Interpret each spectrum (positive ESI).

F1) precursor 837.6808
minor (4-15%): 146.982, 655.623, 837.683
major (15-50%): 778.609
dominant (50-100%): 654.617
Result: Likely the lipid SM 42:1;O2 (C47H95N2O6P, [M+Na]+). Estimated probability 0.83. Retention time: 1468 s.
Fragment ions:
146.982: C2H5NaO4P+
778.609: C44H86NNaO6P+ (C3H9N lost)
837.683: C47H95N2NaO6P+ (precursor)

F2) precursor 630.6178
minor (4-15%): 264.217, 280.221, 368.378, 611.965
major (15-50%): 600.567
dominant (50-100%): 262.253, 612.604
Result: Tentative composition C42H80NO2+. Retention time: 1469 s.

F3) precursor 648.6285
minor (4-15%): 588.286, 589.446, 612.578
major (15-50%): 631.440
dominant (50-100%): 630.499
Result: Composition C42H82NO3+; not identified further. A better scan would help confirm this. Much of the strong signal is not assigned to this ion. Retention time: 1471 s.

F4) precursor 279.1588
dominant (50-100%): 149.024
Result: Likely formula C16H22O4 ([M+H]+, ion C16H23O4+). Class: Benzene and substituted derivatives. A better scan would help confirm this. Estimated probability 0.76. Retention time: 1481 s.
Chance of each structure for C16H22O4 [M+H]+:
0.27 Diisobutyl phthalate, CC(C)COC(=O)c1ccccc1C(=O)OCC(C)C
0.07 Dibutyl phthalate, CCCCOC(=O)c1ccccc1C(=O)OCCCC
0.05 Octyl hydrogen phthalate, CCCCCCCCOC(=O)c1ccccc1C(=O)O
0.61 none of these
Fragment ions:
149.024: C8H5O3+

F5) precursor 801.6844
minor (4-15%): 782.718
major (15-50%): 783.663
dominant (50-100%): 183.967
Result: Tentative composition C46H94N2O6P+. A better scan would help confirm this. Retention time: 1485 s.

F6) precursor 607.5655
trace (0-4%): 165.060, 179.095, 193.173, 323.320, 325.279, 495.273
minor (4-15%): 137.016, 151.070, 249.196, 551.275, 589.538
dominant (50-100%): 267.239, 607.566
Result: Composition C39H75O4+; not identified further. A better scan would help confirm this. Retention time: 1491 s.

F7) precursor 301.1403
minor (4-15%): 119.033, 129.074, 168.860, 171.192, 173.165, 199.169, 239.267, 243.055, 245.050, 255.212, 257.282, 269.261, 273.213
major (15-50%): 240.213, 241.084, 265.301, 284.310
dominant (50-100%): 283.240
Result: Composition C16H22NaO4+; not identified further. Another ion of the same compound would help confirm this. Much of the strong signal is not assigned to this ion. Retention time: 1492 s.

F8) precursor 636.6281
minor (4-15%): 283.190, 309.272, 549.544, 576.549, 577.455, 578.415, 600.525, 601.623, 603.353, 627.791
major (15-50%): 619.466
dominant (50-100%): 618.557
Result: Tentative composition C41H82NO3+. A better scan would help confirm this. Much of the strong signal is not assigned to this ion. Retention time: 1494 s.

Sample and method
Source: Homo sapiens
Acquired on: LTQ Velos ETD
Material: blood plasma
Method: LC-MS/MS lipidomics, positive mode
Clinical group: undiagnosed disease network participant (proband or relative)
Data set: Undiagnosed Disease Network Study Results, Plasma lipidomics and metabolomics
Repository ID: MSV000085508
